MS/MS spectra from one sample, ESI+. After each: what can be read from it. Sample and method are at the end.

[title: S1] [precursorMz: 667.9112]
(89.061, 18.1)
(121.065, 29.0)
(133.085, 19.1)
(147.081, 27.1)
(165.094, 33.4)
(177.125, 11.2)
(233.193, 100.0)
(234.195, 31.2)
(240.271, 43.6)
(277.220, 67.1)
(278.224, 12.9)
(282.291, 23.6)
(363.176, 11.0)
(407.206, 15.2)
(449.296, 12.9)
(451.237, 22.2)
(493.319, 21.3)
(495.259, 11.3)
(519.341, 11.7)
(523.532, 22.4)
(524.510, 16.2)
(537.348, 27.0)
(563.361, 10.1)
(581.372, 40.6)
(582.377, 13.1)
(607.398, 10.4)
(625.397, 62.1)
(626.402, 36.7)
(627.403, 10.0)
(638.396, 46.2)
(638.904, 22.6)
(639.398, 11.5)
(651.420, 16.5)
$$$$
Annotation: Low-mass fragments fit 121.065 C8H9O+. Elutes at 537 s.

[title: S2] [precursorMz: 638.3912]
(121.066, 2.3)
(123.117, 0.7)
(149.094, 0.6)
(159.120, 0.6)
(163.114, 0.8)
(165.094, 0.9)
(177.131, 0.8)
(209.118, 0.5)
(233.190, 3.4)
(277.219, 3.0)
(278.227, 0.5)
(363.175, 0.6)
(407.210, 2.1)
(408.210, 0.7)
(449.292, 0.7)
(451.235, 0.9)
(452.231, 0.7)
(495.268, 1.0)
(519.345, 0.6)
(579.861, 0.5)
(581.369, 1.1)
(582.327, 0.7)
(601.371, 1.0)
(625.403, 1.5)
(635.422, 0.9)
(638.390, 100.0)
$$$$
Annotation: Precursor loses C4H8 to 582.327. Low-mass fragments fit 123.117 C9H15+. Elutes at 537 s.

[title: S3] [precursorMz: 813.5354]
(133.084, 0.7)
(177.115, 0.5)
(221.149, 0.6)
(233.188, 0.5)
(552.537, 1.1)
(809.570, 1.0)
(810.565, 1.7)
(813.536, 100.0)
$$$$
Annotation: Ion formula probably C42H78NaO13+. Another ion of the same compound would help confirm this. Elutes at 462 s.

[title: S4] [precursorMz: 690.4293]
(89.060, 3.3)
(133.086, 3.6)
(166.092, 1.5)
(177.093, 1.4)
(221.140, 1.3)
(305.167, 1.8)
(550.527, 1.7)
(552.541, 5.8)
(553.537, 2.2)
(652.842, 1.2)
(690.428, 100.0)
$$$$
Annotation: Low-mass fragments fit 89.060 C4H9O2+. Elutes at 480 s.

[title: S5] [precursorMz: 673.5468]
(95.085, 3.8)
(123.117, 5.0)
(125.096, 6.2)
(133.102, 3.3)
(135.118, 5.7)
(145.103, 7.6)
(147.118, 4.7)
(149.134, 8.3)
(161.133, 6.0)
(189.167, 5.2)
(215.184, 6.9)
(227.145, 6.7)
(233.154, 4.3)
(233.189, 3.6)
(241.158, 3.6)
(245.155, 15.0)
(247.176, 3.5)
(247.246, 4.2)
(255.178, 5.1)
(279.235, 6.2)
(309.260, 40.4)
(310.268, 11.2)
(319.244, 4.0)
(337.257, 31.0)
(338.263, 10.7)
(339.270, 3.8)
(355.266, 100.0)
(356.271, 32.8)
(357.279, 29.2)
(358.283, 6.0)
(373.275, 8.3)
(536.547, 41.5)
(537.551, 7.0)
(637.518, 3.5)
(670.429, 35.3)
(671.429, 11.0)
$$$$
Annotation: Low-mass fragments fit 161.133 C12H17+, 125.096 C8H13O+. Elutes at 561 s.

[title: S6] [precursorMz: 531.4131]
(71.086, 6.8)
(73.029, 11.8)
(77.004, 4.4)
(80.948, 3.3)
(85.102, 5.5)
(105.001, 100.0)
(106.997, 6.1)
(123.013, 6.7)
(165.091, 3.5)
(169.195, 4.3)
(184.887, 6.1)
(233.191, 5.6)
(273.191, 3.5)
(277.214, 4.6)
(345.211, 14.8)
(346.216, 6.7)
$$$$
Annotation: Low-mass fragments fit 73.029 C3H5O2+, 71.086 C5H11+. Elutes at 590 s.

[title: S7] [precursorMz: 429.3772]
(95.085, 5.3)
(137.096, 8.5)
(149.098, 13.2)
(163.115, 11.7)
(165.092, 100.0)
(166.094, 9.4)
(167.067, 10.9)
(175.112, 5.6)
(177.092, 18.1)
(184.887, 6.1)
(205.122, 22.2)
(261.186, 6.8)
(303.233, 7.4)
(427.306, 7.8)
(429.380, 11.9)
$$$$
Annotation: Low-mass fragments fit 137.096 C9H13O+, 95.085 C7H11+. Elutes at 592 s.

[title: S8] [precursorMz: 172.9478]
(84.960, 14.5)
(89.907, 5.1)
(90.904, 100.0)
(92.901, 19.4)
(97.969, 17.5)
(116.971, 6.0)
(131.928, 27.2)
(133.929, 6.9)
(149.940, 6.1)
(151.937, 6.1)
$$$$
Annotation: Reads as inorganic or metal-containing ion. Elutes at 736 s.

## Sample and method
Species: Homo sapiens
Instrument: maXis
Preparation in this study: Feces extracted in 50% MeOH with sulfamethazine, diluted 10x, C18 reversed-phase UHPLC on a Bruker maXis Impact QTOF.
Run details: material: feces; treatment: with buffer; method: C18 RP-UHPLC, Bruker maXis Impact; extract: 50% methanol; clinical group: HIV infection with opioid and methamphetamine addiction
Dataset: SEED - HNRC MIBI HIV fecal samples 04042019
